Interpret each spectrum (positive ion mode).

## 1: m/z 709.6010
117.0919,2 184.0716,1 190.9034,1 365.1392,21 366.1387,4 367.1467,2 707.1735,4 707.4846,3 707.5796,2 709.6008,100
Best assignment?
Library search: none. Ranked ion formulas (unconfirmed): C42H82N2O4P+, score 0.08. Elutes at 616 s.

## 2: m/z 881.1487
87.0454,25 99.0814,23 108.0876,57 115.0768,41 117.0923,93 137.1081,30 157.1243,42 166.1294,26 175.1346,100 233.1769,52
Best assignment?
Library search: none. Formula: undetermined. Fragments with one fitting formula: 157.1243 C9H17O2+, 137.1081 C8H13N2+, 87.0454 C4H7O2+. Elutes at 625 s.

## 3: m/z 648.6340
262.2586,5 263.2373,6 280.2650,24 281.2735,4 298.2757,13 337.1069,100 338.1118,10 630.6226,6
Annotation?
Composition C42H82NO3+; not identified further. Elutes at 625 s.

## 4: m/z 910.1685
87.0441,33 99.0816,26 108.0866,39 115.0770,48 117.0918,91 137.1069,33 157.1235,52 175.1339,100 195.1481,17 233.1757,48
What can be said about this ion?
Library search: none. Formula: undetermined. Fragments with one fitting formula: 87.0441 C4H7O2+. Elutes at 645 s.

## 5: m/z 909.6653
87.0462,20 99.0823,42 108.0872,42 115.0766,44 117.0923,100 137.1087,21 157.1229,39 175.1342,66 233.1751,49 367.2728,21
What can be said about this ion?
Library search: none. Formula: undetermined. Fragments with one fitting formula: 137.1087 C8H13N2+, 99.0823 C6H11O+. Elutes at 646 s.

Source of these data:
Organism: Homo sapiens
Instrument: maXis
Study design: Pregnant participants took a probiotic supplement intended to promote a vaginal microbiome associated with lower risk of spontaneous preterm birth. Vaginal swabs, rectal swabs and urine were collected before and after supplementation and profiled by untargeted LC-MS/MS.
Treatment: before probiotic supplement
Material: rectal swab
Clinical group: pregnant
Method: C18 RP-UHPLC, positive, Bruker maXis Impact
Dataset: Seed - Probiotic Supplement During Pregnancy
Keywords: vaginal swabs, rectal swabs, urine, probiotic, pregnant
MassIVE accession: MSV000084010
